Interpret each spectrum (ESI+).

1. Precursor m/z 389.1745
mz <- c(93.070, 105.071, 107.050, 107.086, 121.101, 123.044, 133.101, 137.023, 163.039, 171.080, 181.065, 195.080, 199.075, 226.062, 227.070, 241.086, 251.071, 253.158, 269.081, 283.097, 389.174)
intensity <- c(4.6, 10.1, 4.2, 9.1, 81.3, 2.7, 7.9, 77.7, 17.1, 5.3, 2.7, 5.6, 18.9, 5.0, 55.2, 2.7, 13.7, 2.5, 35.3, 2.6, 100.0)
annotation <- c("C7H9+", "C8H9+", "C7H7O+", "C8H11+", "C9H13+", NA, "C10H13+", "C7H5O3+", "C9H7O3+", "C12H11O+", NA, "C14H11O+", "C13H11O2+", NA, "C14H11O3+", NA, "C16H11O3+", NA, "C16H13O4+", NA, "C25H25O4+ precursor")
What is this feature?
Ion formula probably C25H25O4+. Retention 169 s.

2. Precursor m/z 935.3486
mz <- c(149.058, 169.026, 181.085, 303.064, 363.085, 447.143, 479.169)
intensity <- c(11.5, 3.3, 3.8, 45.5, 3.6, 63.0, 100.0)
annotation <- c("C7H10NaO2+", NA, NA, "C17H12NaO4+", NA, "C24H24NaO7+", "C25H28NaO8+")
Best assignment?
Ion formula probably C50H56NaO16+. Retention 170 s.

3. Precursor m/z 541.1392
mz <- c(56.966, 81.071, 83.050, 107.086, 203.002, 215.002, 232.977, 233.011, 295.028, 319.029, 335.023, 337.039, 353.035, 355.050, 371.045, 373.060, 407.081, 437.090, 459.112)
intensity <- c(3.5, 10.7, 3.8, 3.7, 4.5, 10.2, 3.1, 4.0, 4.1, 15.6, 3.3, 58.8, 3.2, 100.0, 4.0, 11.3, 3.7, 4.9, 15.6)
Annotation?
Fragments with one fitting formula: 81.071 C6H9+. Candidate ion formulas, none certain: C24H29O12S+ (97% of fragment height). Retention 171 s.

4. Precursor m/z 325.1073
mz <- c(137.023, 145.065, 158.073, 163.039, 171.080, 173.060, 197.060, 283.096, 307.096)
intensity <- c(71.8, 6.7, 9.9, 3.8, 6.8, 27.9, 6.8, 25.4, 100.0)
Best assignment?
Ion C19H17O5+, likely [M+H]+ of C19H16O5; structure open. Retention 177 s.

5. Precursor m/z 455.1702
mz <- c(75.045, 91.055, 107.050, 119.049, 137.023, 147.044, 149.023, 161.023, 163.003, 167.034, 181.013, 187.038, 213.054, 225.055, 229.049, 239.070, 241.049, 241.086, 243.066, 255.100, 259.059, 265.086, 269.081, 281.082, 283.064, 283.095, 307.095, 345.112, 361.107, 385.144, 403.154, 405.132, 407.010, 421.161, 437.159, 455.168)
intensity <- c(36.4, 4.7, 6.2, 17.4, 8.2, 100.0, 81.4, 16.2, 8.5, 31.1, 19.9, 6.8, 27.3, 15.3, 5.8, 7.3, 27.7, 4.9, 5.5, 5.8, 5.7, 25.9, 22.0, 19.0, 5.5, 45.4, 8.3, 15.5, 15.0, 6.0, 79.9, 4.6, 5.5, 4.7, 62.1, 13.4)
annotation <- c("C3H7O2+", "C7H7+", "C7H7O+", "C8H7O+", "C7H5O3+", "C9H7O2+", "C8H5O3+", "C9H5O3+", NA, "C8H7O4+", "C8H5O5+", NA, NA, "C14H9O3+", NA, NA, NA, "C15H13O3+", "C14H11O4+", NA, NA, "C17H13O3+", "C16H13O4+", "C17H13O4+", NA, NA, NA, NA, "C22H17O5+ loss of C3H10O3", NA, NA, NA, NA, NA, NA, "C25H27O8+ precursor")
Identity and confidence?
Ion formula probably C25H27O8+. Retention 179 s.

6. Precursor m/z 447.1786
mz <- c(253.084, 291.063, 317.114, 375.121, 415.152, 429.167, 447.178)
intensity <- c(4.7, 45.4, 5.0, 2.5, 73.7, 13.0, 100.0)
annotation <- c("C14H14NaO3+", "C16H12NaO4+", NA, NA, "C24H24NaO5+ loss of CH4O", "C25H26NaO5+ loss of H2O", "C25H28NaO6+ precursor")
Identity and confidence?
Ion C25H28NaO6+, likely [M+Na]+ of C25H28O6; structure open. Another ion of the same compound would help confirm this. Retention 182 s.

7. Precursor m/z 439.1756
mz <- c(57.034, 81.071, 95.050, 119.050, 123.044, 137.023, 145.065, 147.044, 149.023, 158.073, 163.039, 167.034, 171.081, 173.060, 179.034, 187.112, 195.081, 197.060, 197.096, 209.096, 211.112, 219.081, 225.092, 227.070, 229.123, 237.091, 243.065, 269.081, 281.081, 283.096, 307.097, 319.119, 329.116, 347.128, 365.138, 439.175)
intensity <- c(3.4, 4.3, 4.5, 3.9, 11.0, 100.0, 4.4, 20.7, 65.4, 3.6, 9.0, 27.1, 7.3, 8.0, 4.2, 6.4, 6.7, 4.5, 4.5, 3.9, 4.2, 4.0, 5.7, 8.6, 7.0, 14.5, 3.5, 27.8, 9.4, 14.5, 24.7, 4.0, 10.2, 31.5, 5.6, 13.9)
annotation <- c(NA, "C6H9+", "C6H7O+", NA, "C7H7O2+", "C7H5O3+", "C10H9O+", "C9H7O2+", "C8H5O3+", NA, "C9H7O3+", "C8H7O4+", "C12H11O+", "C11H9O2+", "C9H7O4+", "C13H15O+", "C14H11O+", "C13H9O2+", "C14H13O+", NA, "C15H15O+", "C16H11O+", "C15H13O2+", NA, "C15H17O2+", "C16H13O2+", NA, "C16H13O4+", NA, NA, "C19H15O4+", "C17H19O6+", NA, "C22H19O4+ loss of C3H8O3", NA, "C25H27O7+ precursor")
Best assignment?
Ion formula probably C25H27O7+. Retention 192 s.

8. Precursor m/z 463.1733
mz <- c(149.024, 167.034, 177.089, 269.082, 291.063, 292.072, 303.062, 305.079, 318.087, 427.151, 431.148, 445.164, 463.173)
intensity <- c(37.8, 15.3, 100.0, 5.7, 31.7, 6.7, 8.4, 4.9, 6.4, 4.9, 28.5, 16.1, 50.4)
annotation <- c("C8H5O3+", "C8H7O4+", "C9H14NaO2+", "C16H13O4+", "C16H12NaO4+", NA, NA, "C17H14NaO4+", NA, NA, "C24H24NaO6+ loss of CH4O", "C25H26NaO6+ loss of H2O", "C25H28NaO7+ precursor")
What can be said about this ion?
Ion C25H28NaO7+, likely [M+Na]+ of C25H28O7; structure open. Retention 192 s.

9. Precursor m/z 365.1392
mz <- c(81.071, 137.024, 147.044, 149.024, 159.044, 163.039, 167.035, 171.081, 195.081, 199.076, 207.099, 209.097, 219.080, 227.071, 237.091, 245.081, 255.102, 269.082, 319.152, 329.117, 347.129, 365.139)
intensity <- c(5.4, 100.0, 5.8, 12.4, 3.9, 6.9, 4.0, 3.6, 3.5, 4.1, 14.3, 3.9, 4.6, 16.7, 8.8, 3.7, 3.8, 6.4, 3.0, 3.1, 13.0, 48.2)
annotation <- c("C6H9+", "C7H5O3+", "C9H7O2+", "C8H5O3+", NA, "C9H7O3+", "C8H7O4+", NA, NA, "C13H11O2+", NA, NA, "C16H11O+", "C14H11O3+", "C16H13O2+", NA, NA, "C16H13O4+ loss of C6H8O", NA, NA, "C22H19O4+ loss of H2O", "C22H21O5+ precursor")
What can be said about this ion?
Ion formula probably C22H21O5+. Retention 198 s.

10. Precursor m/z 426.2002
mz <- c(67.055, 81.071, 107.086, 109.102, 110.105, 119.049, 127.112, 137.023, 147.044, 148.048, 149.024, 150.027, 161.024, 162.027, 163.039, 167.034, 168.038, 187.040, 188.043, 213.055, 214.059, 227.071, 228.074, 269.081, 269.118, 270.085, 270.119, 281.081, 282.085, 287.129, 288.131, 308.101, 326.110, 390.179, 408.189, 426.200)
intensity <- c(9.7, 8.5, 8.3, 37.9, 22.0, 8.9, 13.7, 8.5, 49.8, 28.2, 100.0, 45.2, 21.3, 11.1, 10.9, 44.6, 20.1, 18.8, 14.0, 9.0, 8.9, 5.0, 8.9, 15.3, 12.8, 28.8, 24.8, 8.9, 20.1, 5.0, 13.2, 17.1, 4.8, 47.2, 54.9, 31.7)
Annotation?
Composition C25H29O6+; not identified further. What was isolated is the M+1 isotope of that ion. Retention 200 s.

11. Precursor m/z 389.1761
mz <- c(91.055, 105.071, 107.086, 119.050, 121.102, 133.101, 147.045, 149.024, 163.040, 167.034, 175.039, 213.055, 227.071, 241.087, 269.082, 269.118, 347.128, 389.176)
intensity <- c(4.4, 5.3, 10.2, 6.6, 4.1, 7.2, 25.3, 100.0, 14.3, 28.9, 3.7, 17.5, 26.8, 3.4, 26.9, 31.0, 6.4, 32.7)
annotation <- c("C7H7+", "C8H9+", "C8H11+", "C8H7O+", "C9H13+", "C10H13+", "C9H7O2+", "C8H5O3+", "C9H7O3+", "C8H7O4+", NA, "C13H9O3+", "C14H11O3+", NA, "C16H13O4+", "C17H17O3+", "C22H19O4+ loss of C3H6", "C25H25O4+ precursor")
Which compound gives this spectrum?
Ion formula probably C25H25O4+. Retention 201 s.

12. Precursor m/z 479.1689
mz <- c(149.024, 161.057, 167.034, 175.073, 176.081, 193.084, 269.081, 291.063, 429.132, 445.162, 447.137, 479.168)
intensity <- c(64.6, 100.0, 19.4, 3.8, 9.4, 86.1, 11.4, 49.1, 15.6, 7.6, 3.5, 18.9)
annotation <- c("C8H5O3+", "C8H10NaO2+", "C8H7O4+", NA, NA, "C9H14NaO3+", "C16H13O4+", "C16H12NaO4+", NA, NA, NA, "C25H28NaO8+ precursor")
Identity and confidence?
Ion C25H28NaO8+, likely [M+Na]+ of C25H28O8; structure open. Another ion of the same compound would help confirm this. Retention 204 s.

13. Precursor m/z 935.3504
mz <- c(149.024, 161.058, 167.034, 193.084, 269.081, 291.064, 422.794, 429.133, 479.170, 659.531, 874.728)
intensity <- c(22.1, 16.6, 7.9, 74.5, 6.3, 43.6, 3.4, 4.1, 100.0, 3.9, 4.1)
annotation <- c("C8H5O3+", "C8H10NaO2+", "C8H7O4+", "C9H14NaO3+", "C16H13O4+", "C16H12NaO4+", NA, "C24H22NaO6+", NA, NA, NA)
Best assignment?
Ion C50H56NaO16+, likely [2M+Na]+ of C25H28O8; structure open. Another ion of the same compound would help confirm this. Retention 206 s.

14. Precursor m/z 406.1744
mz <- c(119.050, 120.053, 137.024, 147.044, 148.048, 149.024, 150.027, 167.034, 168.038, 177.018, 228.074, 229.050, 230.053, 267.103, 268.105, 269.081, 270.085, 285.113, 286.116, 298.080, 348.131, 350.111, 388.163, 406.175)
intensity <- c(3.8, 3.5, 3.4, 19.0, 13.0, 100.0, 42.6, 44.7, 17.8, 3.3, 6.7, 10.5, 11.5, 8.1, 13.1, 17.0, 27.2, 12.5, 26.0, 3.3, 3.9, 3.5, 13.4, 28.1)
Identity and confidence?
Ion formula probably C25H25O5+. What was isolated is the M+1 isotope of that ion. Retention 208 s.

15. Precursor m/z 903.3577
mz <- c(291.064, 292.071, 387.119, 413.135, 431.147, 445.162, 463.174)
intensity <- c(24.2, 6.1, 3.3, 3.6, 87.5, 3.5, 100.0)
annotation <- c("C16H12NaO4+", NA, NA, NA, "C24H24NaO6+", NA, "C25H28NaO7+")
Identity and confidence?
Ion formula probably C50H56NaO14+. Retention 208 s.

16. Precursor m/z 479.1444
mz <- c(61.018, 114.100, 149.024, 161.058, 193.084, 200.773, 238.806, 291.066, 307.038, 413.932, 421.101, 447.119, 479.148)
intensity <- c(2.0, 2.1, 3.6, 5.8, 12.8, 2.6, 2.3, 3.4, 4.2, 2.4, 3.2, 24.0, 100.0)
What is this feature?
Mass differences fit CH4O to 447.119. Candidate ion formulas, none certain: C21H29NaO9P+ (64% of fragment height). The first would be C21H29O9P as [M+Na]+. Under C21H29NaO9P+: fragment formulas: 447.119 C20H25NaO8P+, 307.038 C14H12O6P+, 291.066 C18H11O4+, 193.084 C9H14NaO3+, 161.058 C8H10NaO2+, 149.024 C8H5O3+. Retention 208 s.

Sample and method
Species: Baliospermum solanifolium
Acquired on: Q Exactive
Extract: ethyl acetate (100%)
Method: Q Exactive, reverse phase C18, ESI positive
Material: leaves
Title: sdiv ecometabolomics toydataset
Repository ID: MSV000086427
